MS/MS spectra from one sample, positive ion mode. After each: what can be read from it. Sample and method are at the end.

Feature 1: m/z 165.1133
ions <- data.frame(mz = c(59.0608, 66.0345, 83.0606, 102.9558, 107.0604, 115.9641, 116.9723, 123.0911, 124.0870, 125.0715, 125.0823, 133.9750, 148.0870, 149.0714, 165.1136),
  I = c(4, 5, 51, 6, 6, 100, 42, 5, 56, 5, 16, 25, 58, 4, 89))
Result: Ion formula probably C8H13N4+. Confidence 0.88. Elutes at 669 s.
Peak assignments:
165.1136 precursor
148.0870 C8H10N3+ (loss of NH3)
125.0823 C5H9N4+ (loss of C3H4)
124.0870 C6H10N3+ (loss of C2H3N)
123.0911 C7H11N2+ (loss of CH2N2)
107.0604 C6H7N2+ (loss of C2H6N2)
83.0606 C4H7N2+ (loss of C4H6N2)
66.0345 C4H4N+ (loss of C4H9N3)
59.0608 C2H7N2+

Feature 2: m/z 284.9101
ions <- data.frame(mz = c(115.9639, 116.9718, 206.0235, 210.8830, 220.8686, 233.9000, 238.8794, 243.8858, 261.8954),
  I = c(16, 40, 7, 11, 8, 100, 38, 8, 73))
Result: Reads as inorganic or metal-containing ion. Confidence 0.80. Elutes at 670 s.

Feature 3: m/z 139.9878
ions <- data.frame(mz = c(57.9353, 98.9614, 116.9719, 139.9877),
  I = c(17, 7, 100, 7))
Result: Reads as inorganic or metal-containing ion. Confidence 0.80. Elutes at 671 s.

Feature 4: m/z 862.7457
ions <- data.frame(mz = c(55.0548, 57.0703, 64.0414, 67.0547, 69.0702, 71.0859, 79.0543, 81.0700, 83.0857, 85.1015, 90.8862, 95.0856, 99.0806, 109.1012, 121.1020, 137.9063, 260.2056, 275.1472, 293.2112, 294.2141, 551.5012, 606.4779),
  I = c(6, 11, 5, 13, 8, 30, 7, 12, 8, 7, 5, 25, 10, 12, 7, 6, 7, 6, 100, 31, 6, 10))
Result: Ion formula probably C53H100NO7+. This ion alone may not settle the call. Confidence 0.54. Elutes at 673 s.
Peak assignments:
293.2112 C18H29O3+
121.1020 C9H13+
109.1012 C8H13+
99.0806 C6H11O+
95.0856 C7H11+
85.1015 C6H13+
83.0857 C6H11+
81.0700 C6H9+
79.0543 C6H7+
71.0859 C5H11+
69.0702 C5H9+
67.0547 C5H7+
57.0703 C4H9+
55.0548 C4H7+

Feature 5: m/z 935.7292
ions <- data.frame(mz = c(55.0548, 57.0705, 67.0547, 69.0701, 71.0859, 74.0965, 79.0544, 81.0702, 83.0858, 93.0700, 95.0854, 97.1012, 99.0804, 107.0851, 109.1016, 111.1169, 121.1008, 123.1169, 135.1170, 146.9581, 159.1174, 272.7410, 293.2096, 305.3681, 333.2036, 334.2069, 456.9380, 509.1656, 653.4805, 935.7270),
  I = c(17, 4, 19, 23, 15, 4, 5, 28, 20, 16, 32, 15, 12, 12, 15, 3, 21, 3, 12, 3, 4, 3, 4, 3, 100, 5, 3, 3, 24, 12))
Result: Ion formula probably C57H100NaO8+. Elutes at 676 s.
Peak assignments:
935.7270 precursor
653.4805 C41H65O6+
333.2036 C18H30NaO4+
293.2096 C16H30NaO3+
135.1170 C10H15+
121.1008 C9H13+
109.1016 C8H13+
107.0851 C8H11+
99.0804 C6H11O+
97.1012 C7H13+
95.0854 C7H11+
93.0700 C7H9+
83.0858 C6H11+
81.0702 C6H9+
79.0544 C6H7+
71.0859 C5H11+
69.0701 C5H9+
67.0547 C5H7+
57.0705 C4H9+
55.0548 C4H7+

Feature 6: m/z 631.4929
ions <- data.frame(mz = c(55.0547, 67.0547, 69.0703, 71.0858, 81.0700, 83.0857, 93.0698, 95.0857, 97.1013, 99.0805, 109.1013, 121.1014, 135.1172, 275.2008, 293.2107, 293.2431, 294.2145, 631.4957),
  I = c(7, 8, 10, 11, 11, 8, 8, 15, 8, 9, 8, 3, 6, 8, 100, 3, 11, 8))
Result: Tentative formulas, best first: C39H67O6+ (score 0.85, explains 92%). The first would be C39H66O6 as [M+H]+. If C39H67O6+: fragment formulas: 293.2107 C18H29O3+, 275.2008 C18H27O2+, 135.1172 C10H15+, 109.1013 C8H13+, 99.0805 C6H11O+, 97.1013 C7H13+, 95.0857 C7H11+, 93.0698 C7H9+, 83.0857 C6H11+, 81.0700 C6H9+, 71.0858 C5H11+, 69.0703 C5H9+, 67.0547 C5H7+, 55.0547 C4H7+. Elutes at 679 s.

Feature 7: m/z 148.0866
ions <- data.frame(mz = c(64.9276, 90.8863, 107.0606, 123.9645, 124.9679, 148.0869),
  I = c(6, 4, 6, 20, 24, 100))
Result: The ion is C8H10N3+. This scan alone may not settle the call. Elutes at 681 s.

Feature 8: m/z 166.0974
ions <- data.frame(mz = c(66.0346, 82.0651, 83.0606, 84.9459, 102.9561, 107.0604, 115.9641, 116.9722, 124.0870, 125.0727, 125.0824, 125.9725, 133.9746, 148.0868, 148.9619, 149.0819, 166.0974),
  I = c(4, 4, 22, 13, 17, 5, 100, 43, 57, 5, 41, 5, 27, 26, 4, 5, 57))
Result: The ion is C8H12N3O+. This scan alone may not settle the call. Elutes at 682 s.

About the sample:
Organism: Mus musculus
Mass spectrometer: Q Exactive
Preparation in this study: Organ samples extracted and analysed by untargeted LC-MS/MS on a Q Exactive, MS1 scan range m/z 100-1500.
Sex: female
Material: lung
Data set: ABX 3D Mouse Plates 22-28
Tags: 3DMouse
